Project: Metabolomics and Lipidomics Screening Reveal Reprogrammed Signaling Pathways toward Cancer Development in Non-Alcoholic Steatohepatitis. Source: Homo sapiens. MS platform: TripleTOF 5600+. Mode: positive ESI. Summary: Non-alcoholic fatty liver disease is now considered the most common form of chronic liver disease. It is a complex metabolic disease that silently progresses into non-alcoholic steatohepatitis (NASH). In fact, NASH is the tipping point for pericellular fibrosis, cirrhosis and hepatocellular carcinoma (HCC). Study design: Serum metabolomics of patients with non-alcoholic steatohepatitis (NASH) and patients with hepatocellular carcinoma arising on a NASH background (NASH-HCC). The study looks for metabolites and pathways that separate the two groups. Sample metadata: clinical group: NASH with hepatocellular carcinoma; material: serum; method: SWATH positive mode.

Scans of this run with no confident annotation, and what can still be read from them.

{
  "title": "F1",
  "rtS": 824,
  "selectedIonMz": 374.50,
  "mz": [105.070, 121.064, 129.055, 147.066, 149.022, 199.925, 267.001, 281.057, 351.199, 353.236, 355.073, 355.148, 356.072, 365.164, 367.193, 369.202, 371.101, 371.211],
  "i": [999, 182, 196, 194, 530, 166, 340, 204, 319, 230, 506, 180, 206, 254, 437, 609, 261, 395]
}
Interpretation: Likely siloxane background ion. This scan alone may not settle the call. Confidence 0.93.

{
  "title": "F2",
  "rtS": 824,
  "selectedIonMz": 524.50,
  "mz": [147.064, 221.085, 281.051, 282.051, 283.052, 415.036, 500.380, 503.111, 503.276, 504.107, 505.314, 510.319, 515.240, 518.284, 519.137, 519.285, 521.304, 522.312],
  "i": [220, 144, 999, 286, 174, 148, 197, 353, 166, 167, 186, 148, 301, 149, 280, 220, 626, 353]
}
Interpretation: Likely siloxane background ion. This scan alone may not settle the call. Confidence 0.93.

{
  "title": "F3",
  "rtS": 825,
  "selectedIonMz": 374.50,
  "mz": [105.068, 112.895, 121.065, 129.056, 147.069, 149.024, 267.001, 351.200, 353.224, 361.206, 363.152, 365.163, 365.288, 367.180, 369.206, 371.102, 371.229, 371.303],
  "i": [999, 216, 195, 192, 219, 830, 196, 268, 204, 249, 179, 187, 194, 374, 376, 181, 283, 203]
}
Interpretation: Likely siloxane background ion. This scan alone may not settle the call. Confidence 0.93.

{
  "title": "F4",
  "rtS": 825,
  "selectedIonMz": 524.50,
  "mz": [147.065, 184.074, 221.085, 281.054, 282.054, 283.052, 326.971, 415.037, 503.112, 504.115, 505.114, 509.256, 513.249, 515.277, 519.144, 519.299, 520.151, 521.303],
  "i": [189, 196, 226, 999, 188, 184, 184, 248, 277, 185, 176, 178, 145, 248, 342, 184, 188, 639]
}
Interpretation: Likely siloxane background ion. This scan alone may not settle the call. Confidence 0.93.

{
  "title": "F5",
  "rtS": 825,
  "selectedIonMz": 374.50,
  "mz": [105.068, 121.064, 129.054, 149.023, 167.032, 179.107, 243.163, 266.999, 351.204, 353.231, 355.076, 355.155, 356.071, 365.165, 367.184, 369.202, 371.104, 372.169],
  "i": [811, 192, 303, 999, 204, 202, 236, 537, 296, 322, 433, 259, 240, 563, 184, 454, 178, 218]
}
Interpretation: Likely siloxane background ion. This scan alone may not settle the call. Confidence 0.93.

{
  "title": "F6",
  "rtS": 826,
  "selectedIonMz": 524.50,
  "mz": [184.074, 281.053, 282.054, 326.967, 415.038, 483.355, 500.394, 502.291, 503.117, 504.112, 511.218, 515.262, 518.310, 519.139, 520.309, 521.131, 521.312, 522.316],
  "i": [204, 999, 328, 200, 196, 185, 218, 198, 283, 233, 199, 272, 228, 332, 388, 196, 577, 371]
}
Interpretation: Likely siloxane background ion. This scan alone may not settle the call. Confidence 0.93.

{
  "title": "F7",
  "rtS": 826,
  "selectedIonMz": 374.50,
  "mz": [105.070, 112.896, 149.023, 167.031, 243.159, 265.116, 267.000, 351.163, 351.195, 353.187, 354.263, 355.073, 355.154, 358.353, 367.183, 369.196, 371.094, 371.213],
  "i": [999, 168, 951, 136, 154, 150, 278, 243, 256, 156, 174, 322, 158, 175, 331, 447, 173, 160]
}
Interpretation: Likely siloxane background ion. This scan alone may not settle the call. Confidence 0.93.

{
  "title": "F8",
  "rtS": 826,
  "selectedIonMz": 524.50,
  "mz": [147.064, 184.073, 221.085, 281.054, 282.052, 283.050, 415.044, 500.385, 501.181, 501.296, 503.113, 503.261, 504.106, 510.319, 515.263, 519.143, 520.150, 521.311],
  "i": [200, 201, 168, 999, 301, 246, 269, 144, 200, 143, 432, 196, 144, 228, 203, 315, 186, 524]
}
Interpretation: Likely siloxane background ion. This scan alone may not settle the call. Confidence 0.93.
